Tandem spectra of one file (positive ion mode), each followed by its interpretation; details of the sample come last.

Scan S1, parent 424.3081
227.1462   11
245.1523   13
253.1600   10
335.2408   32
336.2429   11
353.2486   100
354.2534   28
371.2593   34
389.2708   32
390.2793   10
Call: [M+NH4]+ of C24H38O5; probably 7-Ketodeoxycholic acid, CC(CCC(=O)O)C1CCC2C3C(=O)CC4CC(O)CCC4(C)C3CC(O)C12C or a near isomer. Likely class: Steroids and steroid derivatives. Estimated probability 0.80. RT = 4.2 min.
Peak assignments: m/z 353.2486 C24H33O2+ (H9NO3 lost); m/z 371.2593 C24H35O3+ (2 H2O + NH3 lost); m/z 389.2708 C24H37O4+ (H2O + NH3 lost)
Structure candidates for C24H38O5 [M+NH4]+, most likely first: 7-Ketodeoxycholic acid, CC(CCC(=O)O)C1CCC2C3C(=O)CC4CC(O)CCC4(C)C3CC(O)C12C, p=0.44; other, p=0.56

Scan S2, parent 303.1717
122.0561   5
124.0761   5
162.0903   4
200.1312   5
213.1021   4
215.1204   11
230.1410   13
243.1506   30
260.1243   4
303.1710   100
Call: Tentatively CCC1=C(C)C(=O)NC1=Cc1[nH]c(C)c(CCC(=O)O)c1C or a related isomer (C17H22N2O3, [M+H]+). This scan alone may not settle the call. Estimated probability 0.50. RT = 4.2 min.
Peak assignments: m/z 124.0761 C7H10NO+ (C10H13NO2 lost); m/z 162.0903 C10H12NO+ (C7H11NO2 lost); m/z 213.1021 C13H13N2O+ (C4H10O2 lost); m/z 243.1506 C15H19N2O+ (C2H4O2 lost); m/z 303.1710 C17H23N2O3+ (precursor)
Structure candidates for C17H22N2O3 [M+H]+, most likely first: CCC1=C(C)C(=O)NC1=Cc1[nH]c(C)c(CCC(=O)O)c1C, p=0.21; CCC1=C(CC)C(=Cc2[nH]cc(CCC(=O)O)c2C)NC1=O, p=0.08; CCC1=C(C)C(=O)NC1=Cc1cc(C)c(CCCC(=O)O)[nH]1, p=0.06; CCC1=C(C)C(=Cc2[nH]cc(CCC(=O)OC)c2C)NC1=O, p=0.05; CCC1=C(C)C(=O)NC1=Cc1[nH]cc(CCC(=O)OC)c1C, p=0.03; other, p=0.57

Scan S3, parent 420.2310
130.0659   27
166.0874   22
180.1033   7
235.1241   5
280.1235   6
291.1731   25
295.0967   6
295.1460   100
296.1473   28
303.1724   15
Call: Ion formula probably C25H30N3O3+. Estimated probability 0.61. RT = 4.4 min.
Peak assignments: m/z 130.0659 C9H8N+; m/z 166.0874 C9H12NO2+; m/z 180.1033 C10H14NO2+; m/z 235.1241 C16H15N2+ (C9H15NO3 lost)

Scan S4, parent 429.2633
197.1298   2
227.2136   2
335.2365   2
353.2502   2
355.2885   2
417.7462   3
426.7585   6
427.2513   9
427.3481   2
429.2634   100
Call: Ion formula probably C24H38NaO5+. This scan alone may not settle the call. RT = 4.2 min

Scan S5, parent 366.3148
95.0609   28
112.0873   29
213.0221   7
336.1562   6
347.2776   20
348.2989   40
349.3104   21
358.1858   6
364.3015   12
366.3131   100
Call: Ion C21H40N3O2+, likely [M+H]+ of C21H39N3O2; structure open. This scan alone may not settle the call. Estimated probability 0.73. RT = 4.4 min.
Peak assignments: m/z 95.0609 C5H7N2+; m/z 112.0873 C5H10N3+; m/z 348.2989 C21H38N3O+ (H2O lost); m/z 366.3131 C21H40N3O2+ (precursor)

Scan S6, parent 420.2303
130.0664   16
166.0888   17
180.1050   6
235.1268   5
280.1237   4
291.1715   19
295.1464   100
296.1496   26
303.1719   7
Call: Ion formula probably C25H30N3O3+. Estimated probability 0.61. RT = 4.4 min.
Peak assignments: m/z 130.0664 C9H8N+; m/z 291.1715 C16H23N2O3+ (C9H7N lost)

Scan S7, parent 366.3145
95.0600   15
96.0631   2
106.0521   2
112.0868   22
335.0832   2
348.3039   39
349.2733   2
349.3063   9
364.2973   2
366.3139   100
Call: Ion C21H40N3O2+, likely [M+H]+ of C21H39N3O2; structure open. Estimated probability 0.78. RT = 4.4 min.
Peak assignments: m/z 95.0600 C5H7N2+; m/z 112.0868 C5H10N3+; m/z 348.3039 C21H38N3O+ (H2O lost); m/z 366.3139 C21H40N3O2+ (precursor)

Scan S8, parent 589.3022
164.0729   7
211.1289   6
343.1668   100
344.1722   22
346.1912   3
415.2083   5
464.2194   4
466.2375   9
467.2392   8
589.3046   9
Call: [M+H]+ of C33H40N4O6; best candidate, uncertain: C=CC1=C(C)C(CC2=NC(=Cc3[nH]c(CC4NC(=O)C(C)=C4CC)c(C)c3CCC(=O)O)C(CCC(=O)O)=C2C)NC1=O. Likely class: Tetrapyrroles and derivatives. Estimated probability 0.56. RT = 4.1 min.
Peak assignments: m/z 211.1289 C7H19N2O5+; m/z 467.2392 C28H35O6+ (C5H6N4 lost); m/z 589.3046 C33H41N4O6+ (precursor)
Structure candidates for C33H40N4O6 [M+H]+, most likely first: C=CC1=C(C)C(CC2=NC(=Cc3[nH]c(CC4NC(=O)C(C)=C4CC)c(C)c3CCC(=O)O)C(CCC(=O)O)=C2C)NC1=O, p=0.56; other, p=0.44

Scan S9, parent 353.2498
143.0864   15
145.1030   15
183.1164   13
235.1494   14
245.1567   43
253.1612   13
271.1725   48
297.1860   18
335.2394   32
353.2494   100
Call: Ion formula C24H33O2+; adduct and structure open. May be an in-source fragment. RT = 4.2 min

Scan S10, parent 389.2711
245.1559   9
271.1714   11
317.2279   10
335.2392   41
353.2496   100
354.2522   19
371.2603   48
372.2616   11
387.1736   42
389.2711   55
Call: [M+H-H2O]+ of C24H38O5; best candidate, uncertain: 7-Ketodeoxycholic acid, CC(CCC(=O)O)C1CCC2C3C(=O)CC4CC(O)CCC4(C)C3CC(O)C12C. Likely class: Steroids and steroid derivatives. Estimated probability 0.69. RT = 4.3 min.
Peak assignments: m/z 245.1559 C16H21O2+ (C8H16O2 lost); m/z 271.1714 C18H23O2+ (C6H14O2 lost); m/z 317.2279 C24H29+ (H8O4 lost); m/z 335.2392 C24H31O+ (3 H2O lost); m/z 353.2496 C24H33O2+ (2 H2O lost); m/z 371.2603 C24H35O3+ (H2O lost); m/z 389.2711 C24H37O4+ (precursor)
Structure candidates, most likely first: 7-Ketodeoxycholic acid, CC(CCC(=O)O)C1CCC2C3C(=O)CC4CC(O)CCC4(C)C3CC(O)C12C as [M+H-H2O]+, p=0.69; CC(CCC(=O)O)C1CCC2C3=CCC4CC(O)CCC4(C)C3=CC(O)C21C as [M+H]+, p=0.04; other, p=0.27

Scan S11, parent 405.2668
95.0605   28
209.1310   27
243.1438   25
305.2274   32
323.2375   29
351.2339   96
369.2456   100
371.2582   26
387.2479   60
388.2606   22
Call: Ion formula probably C24H37O5+. RT = 4.0 min

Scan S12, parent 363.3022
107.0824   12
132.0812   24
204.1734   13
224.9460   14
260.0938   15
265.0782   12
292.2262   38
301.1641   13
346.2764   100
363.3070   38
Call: Ion formula probably C22H39N2O2+. Estimated probability 0.54. RT = 4.4 min.
Peak assignments: m/z 107.0824 C3H11N2O2+; m/z 132.0812 C9H10N+; m/z 204.1734 C14H22N+ (C8H17NO2 lost); m/z 292.2262 C18H30NO2+ (C4H9N lost); m/z 346.2764 C22H36NO2+ (NH3 lost)

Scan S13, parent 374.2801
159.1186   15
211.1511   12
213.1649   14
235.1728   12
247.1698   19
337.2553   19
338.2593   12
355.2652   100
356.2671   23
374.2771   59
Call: Precursor loses 2 H2O to 338.2593. Tentative formulas, best first: C22H36N3O2+ 0.78. If right, neutral C22H35N3O2, [M+H]+. Assuming C22H36N3O2+: peaks explained: 338.2593 C22H32N3+, 247.1698 C16H23O2+, 213.1649 C16H21+. RT = 4.2 min

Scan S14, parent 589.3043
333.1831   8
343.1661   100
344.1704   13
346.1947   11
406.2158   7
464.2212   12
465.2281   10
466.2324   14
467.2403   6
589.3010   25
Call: [M+H]+ of C33H40N4O6; best candidate, uncertain: C=CC1=C(C)C(CC2=NC(=Cc3[nH]c(CC4NC(=O)C(C)=C4CC)c(C)c3CCC(=O)O)C(CCC(=O)O)=C2C)NC1=O. Likely class: Tetrapyrroles and derivatives. Estimated probability 0.55. RT = 4.1 min.
Peak assignments: m/z 343.1661 C19H23N2O4+; m/z 465.2281 C28H33O6+ (C5H8N4 lost); m/z 466.2324 C26H32N3O5+ (C7H9NO lost); m/z 589.3010 C33H41N4O6+ (precursor)
Structure candidates for C33H40N4O6 [M+H]+, most likely first: C=CC1=C(C)C(CC2=NC(=Cc3[nH]c(CC4NC(=O)C(C)=C4CC)c(C)c3CCC(=O)O)C(CCC(=O)O)=C2C)NC1=O, p=0.55; other, p=0.45

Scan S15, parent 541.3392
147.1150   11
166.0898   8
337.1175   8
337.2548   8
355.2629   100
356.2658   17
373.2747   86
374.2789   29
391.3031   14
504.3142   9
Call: Ion formula C29H49O9+; adduct and structure open. Estimated probability 0.94. RT = 4.3 min.
Peak assignments: m/z 373.2747 C24H37O3+ (C5H12O6 lost)

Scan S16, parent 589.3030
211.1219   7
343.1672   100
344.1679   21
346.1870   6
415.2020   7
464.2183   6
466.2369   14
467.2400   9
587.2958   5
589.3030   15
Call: [M+H]+ of C33H40N4O6; best candidate, uncertain: C=CC1=C(C)C(CC2=NC(=Cc3[nH]c(CC4NC(=O)C(C)=C4CC)c(C)c3CCC(=O)O)C(CCC(=O)O)=C2C)NC1=O. Likely class: Tetrapyrroles and derivatives. Estimated probability 0.56. RT = 4.1 min.
Peak assignments: m/z 211.1219 C14H15N2+; m/z 589.3030 C33H41N4O6+ (precursor)
Structure candidates for C33H40N4O6 [M+H]+, most likely first: C=CC1=C(C)C(CC2=NC(=Cc3[nH]c(CC4NC(=O)C(C)=C4CC)c(C)c3CCC(=O)O)C(CCC(=O)O)=C2C)NC1=O, p=0.56; other, p=0.44

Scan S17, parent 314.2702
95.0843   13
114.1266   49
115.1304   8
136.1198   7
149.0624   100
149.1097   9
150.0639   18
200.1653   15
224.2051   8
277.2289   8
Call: Ion formula probably C18H36NO3+. Some main peaks are unassigned, so the spectrum may be mixed. RT = 4.1 min

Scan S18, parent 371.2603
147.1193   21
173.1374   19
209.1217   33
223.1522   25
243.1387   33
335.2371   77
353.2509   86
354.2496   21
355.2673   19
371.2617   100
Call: Ion formula probably C24H35O3+. May be an in-source fragment. Some main peaks are unassigned, so the spectrum may be mixed. RT = 4.3 min

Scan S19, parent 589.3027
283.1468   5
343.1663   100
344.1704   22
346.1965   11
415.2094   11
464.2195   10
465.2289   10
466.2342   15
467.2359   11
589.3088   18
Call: [M+H]+ of C33H40N4O6; best candidate, uncertain: C=CC1=C(C)C(CC2=NC(=Cc3[nH]c(CC4NC(=O)C(C)=C4CC)c(C)c3CCC(=O)O)C(CCC(=O)O)=C2C)NC1=O. Likely class: Tetrapyrroles and derivatives. Estimated probability 0.56. RT = 4.1 min.
Peak assignments: m/z 346.1965 C15H28N3O6+; m/z 465.2289 C28H33O6+ (C5H8N4 lost); m/z 467.2359 C30H31N2O3+ (C3H10N2O3 lost); m/z 589.3088 C33H41N4O6+ (precursor)
Structure candidates for C33H40N4O6 [M+H]+, most likely first: C=CC1=C(C)C(CC2=NC(=Cc3[nH]c(CC4NC(=O)C(C)=C4CC)c(C)c3CCC(=O)O)C(CCC(=O)O)=C2C)NC1=O, p=0.56; other, p=0.44

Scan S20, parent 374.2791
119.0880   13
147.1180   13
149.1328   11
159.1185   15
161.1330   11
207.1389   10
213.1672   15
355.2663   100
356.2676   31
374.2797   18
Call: Small ions: 161.1330 C12H17+, 149.1328 C11H17+, 147.1180 C11H15+. RT = 4.4 min

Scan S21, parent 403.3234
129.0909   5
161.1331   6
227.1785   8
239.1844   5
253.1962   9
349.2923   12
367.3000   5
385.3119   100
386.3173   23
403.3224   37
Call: Tentatively CC(CCC(O)CCO)C1CCC2C3C(O)CC4CC(O)CCC4(C)C3CC(O)C12C or a related isomer (C26H46O5, [M+H-2H2O]+). Likely class: Steroids and steroid derivatives. Estimated probability 0.64. RT = 4.5 min.
Peak assignments: m/z 129.0909 C7H13O2+; m/z 161.1331 C12H17+; m/z 227.1785 C17H23+ (C9H20O3 lost); m/z 349.2923 C26H37+ (3 H2O lost); m/z 367.3000 C26H39O+ (2 H2O lost); m/z 385.3119 C26H41O2+ (H2O lost); m/z 403.3224 C26H43O3+ (precursor)

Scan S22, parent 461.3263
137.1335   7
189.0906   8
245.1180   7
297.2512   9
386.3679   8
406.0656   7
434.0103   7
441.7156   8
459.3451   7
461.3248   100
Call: Ion formula probably C28H45O5+. This scan alone may not settle the call. RT = 4.5 min

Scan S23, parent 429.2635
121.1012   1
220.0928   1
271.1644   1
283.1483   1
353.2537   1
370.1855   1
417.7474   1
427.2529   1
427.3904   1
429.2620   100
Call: Ion formula probably C24H38NaO5+. This scan alone may not settle the call. RT = 4.3 min

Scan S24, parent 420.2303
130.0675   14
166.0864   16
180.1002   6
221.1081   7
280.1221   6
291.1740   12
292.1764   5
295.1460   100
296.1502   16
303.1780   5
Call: Ion formula probably C25H30N3O3+. Estimated probability 0.61. RT = 4.4 min.
Peak assignments: m/z 166.0864 C9H12NO2+; m/z 221.1081 C15H13N2+ (C10H17NO3 lost); m/z 291.1740 C21H23O+ (C4H7N3O2 lost)

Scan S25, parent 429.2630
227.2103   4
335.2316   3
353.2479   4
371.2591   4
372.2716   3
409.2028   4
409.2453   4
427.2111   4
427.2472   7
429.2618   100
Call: Ion formula probably C24H38NaO5+. This scan alone may not settle the call. RT = 4.2 min

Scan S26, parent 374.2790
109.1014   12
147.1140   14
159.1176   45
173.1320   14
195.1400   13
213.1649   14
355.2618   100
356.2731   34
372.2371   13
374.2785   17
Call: Small ions: 159.1176 C12H15+, 109.1014 C8H13+. RT = 4.4 min

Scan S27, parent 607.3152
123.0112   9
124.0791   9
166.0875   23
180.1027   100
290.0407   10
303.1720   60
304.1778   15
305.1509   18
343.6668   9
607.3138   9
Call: Ion formula probably C33H43N4O7+. Likely class: Tetrapyrroles and derivatives. Estimated probability 0.54. RT = 4.0 min.
Peak assignments: m/z 166.0875 C9H12NO2+; m/z 180.1027 C10H14NO2+; m/z 290.0407 C12H8N3O6+; m/z 607.3138 C33H43N4O7+ (precursor)
Structure candidates for C33H42N4O7 [M+H]+, most likely first: CCC1=C(C)C(Cc2[nH]c(CC34NC(C=C5NC(=O)C(C)C5CC)=C(C)C3(CCC(=O)O)O4)c(CCC(=O)O)c2C)=NC1=O, p=0.10; other, p=0.90

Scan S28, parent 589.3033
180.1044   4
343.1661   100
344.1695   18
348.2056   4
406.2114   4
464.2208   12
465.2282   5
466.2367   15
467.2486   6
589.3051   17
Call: [M+H]+ of C33H40N4O6; best candidate, uncertain: C=CC1=C(C)C(CC2=NC(=Cc3[nH]c(CC4NC(=O)C(C)=C4CC)c(C)c3CCC(=O)O)C(CCC(=O)O)=C2C)NC1=O. Likely class: Tetrapyrroles and derivatives. Estimated probability 0.56. RT = 4.1 min.
Peak assignments: m/z 343.1661 C19H23N2O4+; m/z 406.2114 C24H28N3O3+ (C9H13NO3 lost); m/z 465.2282 C28H33O6+ (C5H8N4 lost); m/z 467.2486 C29H31N4O2+ (C4H10O4 lost); m/z 589.3051 C33H41N4O6+ (precursor)
Structure candidates for C33H40N4O6 [M+H]+, most likely first: C=CC1=C(C)C(CC2=NC(=Cc3[nH]c(CC4NC(=O)C(C)=C4CC)c(C)c3CCC(=O)O)C(CCC(=O)O)=C2C)NC1=O, p=0.56; other, p=0.44

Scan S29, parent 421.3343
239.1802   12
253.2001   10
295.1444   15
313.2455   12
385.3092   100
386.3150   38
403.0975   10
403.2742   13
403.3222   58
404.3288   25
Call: Ion formula probably C26H45O4+. Estimated probability 0.56. RT = 4.5 min.
Peak assignments: m/z 385.3092 C26H41O2+ (2 H2O lost); m/z 403.3222 C26H43O3+ (H2O lost)
Structure candidates for C26H44O4 [M+H]+, most likely first: CCC1(O)CC2CC(O)CCC2(C)C2CCC3(C)C(C(C)CCC(=O)O)CCC3C21, p=0.15; COC(=O)CCC(C)C1CCC2C3C(CCC12C)C1(C)CCC(O)CC1CC3(C)O, p=0.10; Obeticholic acid, CCC1C(O)C2C3CCC(C(C)CCC(=O)O)C3(C)CCC2C2(C)CCC(O)CC12, p=0.07; other, p=0.68

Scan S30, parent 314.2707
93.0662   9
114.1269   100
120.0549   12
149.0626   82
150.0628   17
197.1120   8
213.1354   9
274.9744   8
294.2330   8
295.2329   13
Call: Ion formula probably C18H36NO3+. Some main peaks are unassigned, so the spectrum may be mixed. RT = 4.1 min

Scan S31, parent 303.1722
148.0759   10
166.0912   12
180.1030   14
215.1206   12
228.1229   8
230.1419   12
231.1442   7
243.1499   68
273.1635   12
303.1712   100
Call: Ion C17H23N2O3+, likely [M+H]+ of C17H22N2O3; structure open. This scan alone may not settle the call. Estimated probability 0.89. RT = 4.2 min.
Peak assignments: m/z 148.0759 C9H10NO+ (C8H13NO2 lost); m/z 180.1030 C10H14NO2+ (C7H9NO lost); m/z 243.1499 C15H19N2O+ (C2H4O2 lost); m/z 303.1712 C17H23N2O3+ (precursor)
Structure candidates for C17H22N2O3 [M+H]+, most likely first: CCC1=C(C)C(=O)NC1=Cc1[nH]c(C)c(CCC(=O)O)c1C, p=0.19; CCC1=C(C)C(=O)NC1=Cc1cc(C)c(CCCC(=O)O)[nH]1, p=0.09; CCC1=C(CC)C(=Cc2[nH]cc(CCC(=O)O)c2C)NC1=O, p=0.09; CC=C1C(=Cc2[nH]cc(CCC(=O)OC)c2C)NC(=O)C1C, p=0.08; CCC1=C(C)C(=Cc2[nH]cc(CCC(=O)OC)c2C)NC1=O, p=0.04; other, p=0.51

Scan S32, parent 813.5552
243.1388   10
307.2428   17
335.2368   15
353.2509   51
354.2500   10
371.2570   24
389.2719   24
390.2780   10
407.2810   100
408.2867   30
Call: Ion formula probably C48H77O10+. Estimated probability 0.56. RT = 4.3 min.
Peak assignments: m/z 243.1388 C16H19O2+; m/z 307.2428 C23H31+; m/z 335.2368 C24H31O+; m/z 371.2570 C24H35O3+; m/z 389.2719 C24H37O4+; m/z 407.2810 C24H39O5+

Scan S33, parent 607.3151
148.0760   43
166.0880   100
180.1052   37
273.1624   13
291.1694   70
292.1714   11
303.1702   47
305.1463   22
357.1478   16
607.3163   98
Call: Ion formula probably C33H43N4O7+. Likely class: Tetrapyrroles and derivatives. Estimated probability 0.88. RT = 4.1 min.
Peak assignments: m/z 148.0760 C9H10NO+; m/z 291.1694 C16H23N2O3+; m/z 303.1702 C17H23N2O3+; m/z 305.1463 C11H21N4O6+; m/z 607.3163 C33H43N4O7+ (precursor)

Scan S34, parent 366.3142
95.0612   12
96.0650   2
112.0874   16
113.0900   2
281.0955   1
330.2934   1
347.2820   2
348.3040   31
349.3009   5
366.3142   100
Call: Ion C21H40N3O2+, likely [M+H]+ of C21H39N3O2; structure open. This scan alone may not settle the call. Estimated probability 0.73. RT = 4.4 min.
Peak assignments: m/z 95.0612 C5H7N2+; m/z 112.0874 C5H10N3+; m/z 330.2934 C21H36N3+ (2 H2O lost); m/z 348.3040 C21H38N3O+ (H2O lost); m/z 366.3142 C21H40N3O2+ (precursor)

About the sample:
Organism: Homo sapiens
Mass spectrometer: impact
Preparation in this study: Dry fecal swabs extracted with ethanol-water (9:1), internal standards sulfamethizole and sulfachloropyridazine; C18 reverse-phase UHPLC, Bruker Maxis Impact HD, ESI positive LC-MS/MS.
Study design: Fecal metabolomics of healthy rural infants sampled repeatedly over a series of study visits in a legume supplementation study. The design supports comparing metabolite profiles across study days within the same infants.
Time: day 2
Extract: ethanol-water (9:1)
Material: feces
Method: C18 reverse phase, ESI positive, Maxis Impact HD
Clinical group: healthy
Project: Malawi Legume Study
MassIVE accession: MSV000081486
